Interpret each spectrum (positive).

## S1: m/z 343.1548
163.075 = 1000 "C10H11O2+ (loss of C10H12O3)"
105.033 = 210 "C7H5O+"
164.072 = 113
268.189 = 69
114.066 = 65
227.178 = 63 "C17H23+ (loss of C3O5)"
182.051 = 57
185.164 = 56
163.029 = 55
199.117 = 52
213.136 = 46
286.211 = 46
341.221 = 45
165.089 = 45
201.115 = 45
284.096 = 45
324.196 = 42
What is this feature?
[M+H]+ of C20H22O5; probably Di(propylene glycol) dibenzoate, CC(COCC(C)OC(=O)c1ccccc1)OC(=O)c1ccccc1 or a near isomer. (p = 0.75). Elutes at 2.8 min.
Ranked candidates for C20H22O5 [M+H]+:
- 46% Di(propylene glycol) dibenzoate, CC(COCC(C)OC(=O)c1ccccc1)OC(=O)c1ccccc1
- 7% 2-(2-benzoyloxypropoxy)propyl benzoate, CC(COC(=O)c1ccccc1)OCC(C)OC(=O)c1ccccc1
- 5% 3-(3-benzoyloxypropoxy)propyl benzoate, O=C(OCCCOCCCOC(=O)c1ccccc1)c1ccccc1
- 42% not listed

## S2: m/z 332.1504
149.058 = 1000 "C9H9O2+ (loss of C9H13NO3)"
150.063 = 247
181.051 = 104 "C9H9O4+ (loss of C9H13NO)"
223.150 = 89 "C17H19+ (loss of CH3NO5)"
217.149 = 85
245.076 = 73
275.080 = 67
105.037 = 66
243.071 = 66
172.136 = 64
151.061 = 63
107.052 = 61
286.116 = 61
203.146 = 60
88.005 = 54
232.137 = 54
313.142 = 52
253.224 = 51
315.173 = 51
189.047 = 49
210.058 = 49
295.197 = 49
315.129 = 49
182.068 = 48
271.059 = 48
240.078 = 46
207.138 = 45 "C13H19O2+ (loss of C5H3NO3)"
287.086 = 45
188.084 = 44
144.053 = 43
224.132 = 43
241.059 = 43
271.167 = 42
301.140 = 42
312.158 = 42
313.206 = 42
What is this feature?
Ion formula C18H22NO5+; adduct and structure open. This scan alone may not settle the call. (p = 0.96). Elutes at 2.9 min.
Ranked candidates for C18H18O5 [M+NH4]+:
- 30% Diethylene glycol dibenzoate, O=C(OCCOCCOC(=O)c1ccccc1)c1ccccc1
- 70% not listed

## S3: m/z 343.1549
163.075 = 1000 "C10H11O2+ (loss of C10H12O3)"
341.164 = 166
105.032 = 140
164.074 = 85
341.197 = 78
181.049 = 47 "C9H9O4+ (loss of C11H14O)"
324.185 = 44
Identity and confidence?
[M+H]+ of C20H22O5; best candidate, uncertain: Di(propylene glycol) dibenzoate, CC(COCC(C)OC(=O)c1ccccc1)OC(=O)c1ccccc1. This scan alone may not settle the call. (p = 0.55). Elutes at 3.1 min.
Ranked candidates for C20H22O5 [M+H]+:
- 55% Di(propylene glycol) dibenzoate, CC(COCC(C)OC(=O)c1ccccc1)OC(=O)c1ccccc1
- 7% 2-(2-benzoyloxypropoxy)propyl benzoate, CC(COC(=O)c1ccccc1)OCC(C)OC(=O)c1ccccc1
- 5% 3-(3-benzoyloxypropoxy)propyl benzoate, O=C(OCCCOCCCOC(=O)c1ccccc1)c1ccccc1
- 33% not listed

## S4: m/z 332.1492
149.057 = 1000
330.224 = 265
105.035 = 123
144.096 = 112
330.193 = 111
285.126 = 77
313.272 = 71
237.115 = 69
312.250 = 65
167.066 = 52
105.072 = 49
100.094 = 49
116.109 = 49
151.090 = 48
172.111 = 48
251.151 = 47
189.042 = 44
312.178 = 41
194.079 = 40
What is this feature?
Ion formula C18H22NO5+; adduct and structure open. This scan alone may not settle the call. Some main peaks are unassigned, so the spectrum may be mixed. Elutes at 3.0 min.

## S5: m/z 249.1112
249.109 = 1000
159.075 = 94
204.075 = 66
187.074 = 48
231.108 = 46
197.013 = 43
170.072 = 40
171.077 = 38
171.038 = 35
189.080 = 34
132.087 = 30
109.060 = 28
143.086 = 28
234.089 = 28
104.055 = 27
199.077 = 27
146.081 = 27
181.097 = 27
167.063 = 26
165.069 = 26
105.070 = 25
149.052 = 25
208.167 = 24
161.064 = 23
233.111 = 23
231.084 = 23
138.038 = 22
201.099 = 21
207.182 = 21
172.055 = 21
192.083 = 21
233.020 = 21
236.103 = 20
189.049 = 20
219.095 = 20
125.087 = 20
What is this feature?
By mass alone: 143.086 C11H11+, 105.070 C8H9+. Elutes at 2.9 min.

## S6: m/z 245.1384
245.137 = 1000 "precursor"
227.126 = 176 "C12H19O4+ (loss of H2O)"
189.109 = 113
228.133 = 42
190.119 = 33
171.106 = 30
125.091 = 22
126.102 = 18
198.165 = 14
97.098 = 14
107.085 = 13 "C8H11+ (loss of C4H10O5)"
181.123 = 12 "C11H17O2+ (loss of CH2O2 + H2O)"
170.114 = 11
173.115 = 11 "C9H17O3+ (loss of C3H4O2)"
209.129 = 11
184.095 = 10
153.089 = 10 "C9H13O2+ (loss of C3H8O3)"
168.057 = 10
198.183 = 10
217.136 = 10
144.118 = 9
125.069 = 9
170.068 = 9
213.023 = 9
109.089 = 8
143.093 = 8
229.114 = 8
143.114 = 8
164.108 = 7
130.062 = 7
186.120 = 7
191.112 = 7
198.136 = 7
What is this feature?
Ion formula probably C12H21O5+. This scan alone may not settle the call. (p = 0.85). Elutes at 3.0 min.

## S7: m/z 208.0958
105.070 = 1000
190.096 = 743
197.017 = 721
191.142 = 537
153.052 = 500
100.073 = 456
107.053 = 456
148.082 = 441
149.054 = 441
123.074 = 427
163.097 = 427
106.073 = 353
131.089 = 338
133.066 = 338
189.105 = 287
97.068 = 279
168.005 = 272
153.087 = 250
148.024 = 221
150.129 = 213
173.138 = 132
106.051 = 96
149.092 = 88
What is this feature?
By mass alone: 105.070 C8H9+. Elutes at 2.8 min.

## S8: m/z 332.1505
149.060 = 1000 "C9H9O2+ (loss of C9H13NO3)"
330.236 = 136
150.062 = 132
105.037 = 129
330.189 = 66
155.090 = 64
188.127 = 62
227.027 = 61
265.179 = 61
314.216 = 60
295.168 = 59
306.102 = 59
114.063 = 58
151.074 = 58
253.068 = 56
245.075 = 55
272.164 = 54
203.084 = 53 "C16H11+ (loss of C2H11NO5)"
314.110 = 53
313.172 = 53
174.096 = 52
180.035 = 51
259.191 = 51
115.087 = 45
196.085 = 45
170.153 = 43
291.053 = 42
What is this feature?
Ion formula C18H22NO5+; adduct and structure open. This scan alone may not settle the call. (p = 0.96). Elutes at 2.9 min.
Ranked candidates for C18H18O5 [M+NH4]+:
- 30% Diethylene glycol dibenzoate, O=C(OCCOCCOC(=O)c1ccccc1)c1ccccc1
- 70% not listed

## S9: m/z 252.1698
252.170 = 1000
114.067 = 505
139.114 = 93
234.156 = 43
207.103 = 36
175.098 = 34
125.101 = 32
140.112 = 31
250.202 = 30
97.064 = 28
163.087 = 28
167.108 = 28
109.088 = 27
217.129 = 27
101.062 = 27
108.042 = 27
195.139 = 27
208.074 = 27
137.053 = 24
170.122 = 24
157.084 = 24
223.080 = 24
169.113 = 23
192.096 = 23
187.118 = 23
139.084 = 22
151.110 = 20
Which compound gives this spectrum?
Candidate ion formulas, none certain: C13H22N3O2+, score 0.63. The first would be C13H21N3O2 as [M+H]+. Assuming C13H22N3O2+: fragments: 195.139 C12H19O2+, 167.108 C10H15O2+, 163.087 C9H11N2O+, 114.067 C4H8N3O+, 97.064 C6H9O+. Elutes at 3.1 min.

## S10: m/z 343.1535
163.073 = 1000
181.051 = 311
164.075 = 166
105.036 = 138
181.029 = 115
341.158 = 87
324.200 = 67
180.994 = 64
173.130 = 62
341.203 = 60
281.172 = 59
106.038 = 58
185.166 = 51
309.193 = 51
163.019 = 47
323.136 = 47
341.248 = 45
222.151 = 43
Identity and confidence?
Ion formula C20H23O5+; adduct and structure open. Some main peaks are unassigned, so the spectrum may be mixed. Elutes at 2.8 min.

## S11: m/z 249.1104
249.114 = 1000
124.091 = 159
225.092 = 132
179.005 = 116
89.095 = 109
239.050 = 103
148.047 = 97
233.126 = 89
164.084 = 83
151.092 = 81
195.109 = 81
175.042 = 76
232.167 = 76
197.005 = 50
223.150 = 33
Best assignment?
Ion formula C14H17O4+; adduct and structure open. This scan alone may not settle the call. Elutes at 2.9 min.

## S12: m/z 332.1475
149.061 = 1000 "C9H9O2+ (loss of C9H13NO3)"
330.221 = 116
315.122 = 110 "C18H19O5+ (loss of NH3)"
330.151 = 99
259.078 = 69
212.110 = 68
272.189 = 62
314.193 = 62
88.108 = 61
245.097 = 61
105.038 = 58
298.187 = 58
283.117 = 55
209.043 = 52 "C10H9O5+ (loss of C8H13N)"
266.060 = 52
132.078 = 51
150.061 = 51
313.145 = 50
168.076 = 47
183.189 = 47
243.140 = 47 "C16H19O2+ (loss of C2H3NO3)"
277.111 = 47
307.003 = 47
163.072 = 47
151.093 = 45
243.084 = 45
180.146 = 44
214.115 = 44
315.176 = 44
97.067 = 43
188.086 = 43
313.234 = 43
121.023 = 42
150.040 = 42 "C4H8NO5+ (loss of C14H14)"
297.160 = 42
137.050 = 41
Best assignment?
Ion formula probably C18H22NO5+. (p = 0.55). Elutes at 2.8 min.

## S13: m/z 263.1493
245.134 = 1000
227.128 = 836 "C12H19O4+ (loss of 2 H2O)"
189.113 = 544 "C9H17O4+ (loss of C3H6O2)"
228.128 = 206
246.145 = 172
125.099 = 144
171.102 = 105 "C9H15O3+ (loss of C3H8O3)"
247.155 = 75
97.102 = 71 "C7H13+ (loss of C5H10O6)"
190.103 = 50
183.129 = 49
246.094 = 49
244.965 = 49
97.072 = 44
197.007 = 44
228.166 = 44
160.987 = 43
241.095 = 43
177.094 = 41
209.144 = 41
What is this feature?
Likely formula C12H22O6 ([M+H]+, ion C12H23O6+). Likely class: Hydroxy acids and derivatives. This scan alone may not settle the call. (p = 0.93). Elutes at 3.0 min.

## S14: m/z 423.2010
167.070 = 1000 "C9H11O3+"
405.188 = 199 "C22H29O7+ (loss of H2O)"
387.180 = 191 "C22H27O6+ (loss of 2 H2O)"
193.083 = 177
355.155 = 161 "C21H23O5+ (loss of CH8O3)"
163.076 = 120 "C10H11O2+"
168.072 = 90
237.113 = 63 "C13H17O4+ (loss of C9H14O4)"
233.116 = 54 "C14H17O3+ (loss of C8H14O5)"
388.185 = 53
356.151 = 47
181.086 = 45 "C10H13O3+"
406.184 = 42
What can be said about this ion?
[M+H]+ of C22H30O8; best candidate, uncertain: 5,5'-Dimethoxysecoisolariciresinol, COc1cc(CC(CO)C(CO)Cc2cc(OC)c(O)c(OC)c2)cc(OC)c1O. Likely class: Dibenzylbutane lignans. (p = 0.57). Elutes at 3.0 min.
Ranked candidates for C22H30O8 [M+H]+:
- 57% 5,5'-Dimethoxysecoisolariciresinol, COc1cc(CC(CO)C(CO)Cc2cc(OC)c(O)c(OC)c2)cc(OC)c1O
- 43% not listed

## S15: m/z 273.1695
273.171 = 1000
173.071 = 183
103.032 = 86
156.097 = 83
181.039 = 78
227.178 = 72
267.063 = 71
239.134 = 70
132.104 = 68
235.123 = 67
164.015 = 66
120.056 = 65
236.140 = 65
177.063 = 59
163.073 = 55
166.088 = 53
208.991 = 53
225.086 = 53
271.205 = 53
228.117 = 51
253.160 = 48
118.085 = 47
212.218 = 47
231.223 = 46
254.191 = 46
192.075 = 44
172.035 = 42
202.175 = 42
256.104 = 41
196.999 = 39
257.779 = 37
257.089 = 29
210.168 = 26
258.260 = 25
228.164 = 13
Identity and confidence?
Unknown. Elutes at 2.9 min.

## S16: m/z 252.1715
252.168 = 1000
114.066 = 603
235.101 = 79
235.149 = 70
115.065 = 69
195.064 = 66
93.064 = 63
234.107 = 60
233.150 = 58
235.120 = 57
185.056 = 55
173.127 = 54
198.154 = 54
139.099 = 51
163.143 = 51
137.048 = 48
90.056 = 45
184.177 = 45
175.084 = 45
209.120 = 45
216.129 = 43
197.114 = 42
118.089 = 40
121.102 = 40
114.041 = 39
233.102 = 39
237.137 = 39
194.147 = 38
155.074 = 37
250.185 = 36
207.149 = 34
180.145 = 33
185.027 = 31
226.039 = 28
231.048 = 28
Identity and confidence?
By mass alone: 163.143 C7H19N2O2+, 121.102 C9H13+, 90.056 C3H8NO2+. Candidate ion formulas, none certain: C13H22N3O2+, score 0.26. Elutes at 3.0 min.

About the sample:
Source: Homo sapiens
Instrument: maXis
Treatment: decomposition of donor body outdoors
Clinical group: deceased
Material: skin swab
Extract: 80% methanol
Method: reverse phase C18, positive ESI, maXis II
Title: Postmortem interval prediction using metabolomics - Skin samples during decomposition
